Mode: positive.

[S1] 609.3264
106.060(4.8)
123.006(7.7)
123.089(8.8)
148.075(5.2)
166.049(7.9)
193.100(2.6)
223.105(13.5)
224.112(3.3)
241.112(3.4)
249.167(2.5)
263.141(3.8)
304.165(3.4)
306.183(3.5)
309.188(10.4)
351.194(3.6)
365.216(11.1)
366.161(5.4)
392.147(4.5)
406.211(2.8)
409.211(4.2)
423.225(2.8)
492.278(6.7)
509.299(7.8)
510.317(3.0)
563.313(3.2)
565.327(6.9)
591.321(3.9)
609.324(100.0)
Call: [M+Na]+ of C26H46N6O9, probably desmethylenylnocardamine, O=C1CCC(=O)N(O)CCCCCNC(=O)CCC(=O)N(O)CCCCNC(=O)CCC(=O)N(O)CCCCCN1. Class: Macrolactams. RT 1.9 min.
Fragment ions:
  609.324: C26H46N6NaO9+ (precursor)
  563.313: C25H44N6NaO7+ (CH2O2 lost)
  510.317: C24H45N3NaO7+ (C2HN3O2 lost)
  509.299: C25H41N4O7+
  409.211: C24H29N2O4+
  241.112: C6H17N4O6+
  223.105: C9H16N2NaO3+
  166.049: C8H8NO3+
  148.075: C9H10NO+
  123.006: C4H4NaO3+
Candidates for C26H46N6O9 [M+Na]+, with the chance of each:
  desmethylenylnocardamine, O=C1CCC(=O)N(O)CCCCCNC(=O)CCC(=O)N(O)CCCCNC(=O)CCC(=O)N(O)CCCCCN1 85%
  something else 15%

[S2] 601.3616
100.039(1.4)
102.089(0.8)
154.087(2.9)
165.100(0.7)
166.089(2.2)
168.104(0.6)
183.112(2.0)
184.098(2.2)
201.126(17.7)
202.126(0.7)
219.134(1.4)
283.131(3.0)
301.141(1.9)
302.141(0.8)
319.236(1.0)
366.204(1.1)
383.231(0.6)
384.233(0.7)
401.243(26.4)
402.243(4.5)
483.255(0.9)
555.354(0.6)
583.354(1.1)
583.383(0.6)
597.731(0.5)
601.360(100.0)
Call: Tentative formulas, best first: C37H49N2O5+ (90% of fragment height). Low-mass fragments fit 154.087 C8H12NO2+, 100.039 C4H6NO2+. RT 1.9 min.

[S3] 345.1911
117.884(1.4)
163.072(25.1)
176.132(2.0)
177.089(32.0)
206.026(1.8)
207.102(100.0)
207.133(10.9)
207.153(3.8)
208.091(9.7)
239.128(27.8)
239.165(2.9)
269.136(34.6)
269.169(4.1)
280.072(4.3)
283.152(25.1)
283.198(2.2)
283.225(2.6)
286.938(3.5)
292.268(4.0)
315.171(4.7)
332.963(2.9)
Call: Ion formula probably C13H25N6O5+. May be an in-source fragment. RT 2.5 min.
Fragment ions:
  283.152: C11H19N6O3+ (C2H6O2 lost)
  207.133: C8H19N2O4+

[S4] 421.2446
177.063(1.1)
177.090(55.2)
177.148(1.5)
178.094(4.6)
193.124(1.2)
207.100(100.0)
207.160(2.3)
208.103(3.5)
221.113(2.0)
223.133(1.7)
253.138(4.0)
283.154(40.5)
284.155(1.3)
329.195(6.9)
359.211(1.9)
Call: [M+H]+ of C16H32N6O7, probably COCOCN(COC)c1nc(N(COC)COC)nc(N(COC)COC)n1. Class: Organonitrogen compounds. RT 2.9 min.
Fragment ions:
  253.138: C9H21N2O6+
  207.100: C12H15O3+
  177.090: C11H13O2+
Candidates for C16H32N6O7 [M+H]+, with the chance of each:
  COCOCN(COC)c1nc(N(COC)COC)nc(N(COC)COC)n1 76%
  something else 24%

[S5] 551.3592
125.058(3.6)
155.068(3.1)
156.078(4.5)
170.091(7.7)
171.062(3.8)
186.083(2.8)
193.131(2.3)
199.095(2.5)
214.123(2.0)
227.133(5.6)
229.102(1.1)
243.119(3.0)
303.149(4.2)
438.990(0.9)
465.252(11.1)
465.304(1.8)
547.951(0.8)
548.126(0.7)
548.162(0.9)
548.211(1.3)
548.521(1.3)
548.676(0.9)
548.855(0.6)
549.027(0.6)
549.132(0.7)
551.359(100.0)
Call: Ion formula probably C31H51O8+. RT 4.7 min.

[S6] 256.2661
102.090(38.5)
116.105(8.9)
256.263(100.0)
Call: C16H34NO+; most likely C16H33NO as [M+H]+. No structure assigned. This scan alone may not settle the call. RT 5.1 min.
Fragment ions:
  256.263: C16H34NO+ (precursor)
  102.090: C5H12NO+
Candidates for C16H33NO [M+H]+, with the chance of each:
  Palmitamide, CCCCCCCCCCCCCCCC(N)=O 11%
  something else 89%

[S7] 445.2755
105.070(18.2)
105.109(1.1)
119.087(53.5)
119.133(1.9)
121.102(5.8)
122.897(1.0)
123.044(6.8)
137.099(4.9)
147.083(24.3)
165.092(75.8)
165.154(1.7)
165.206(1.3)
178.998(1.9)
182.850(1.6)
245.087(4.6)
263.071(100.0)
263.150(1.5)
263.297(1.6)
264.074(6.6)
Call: Ion formula probably C23H42O6P+. This scan alone may not settle the call. RT 5.5 min.

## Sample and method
Source: Salinispora oceanensis
MS platform: 6520 Quadrupole Time-of-Flight LC/MS
Preparation in this study: Cultures grown in A1 medium, extracted with ethyl acetate at day 7 and 12; LC-MS on an Agilent 6520 Q-TOF, positive ionization.
Extract: ethyl acetate
Medium: A1 medium
Time: day 7
Setting: isolation site: Madeira Islands
Strain: CNY_673
Dataset: Salinispora chemotyping project
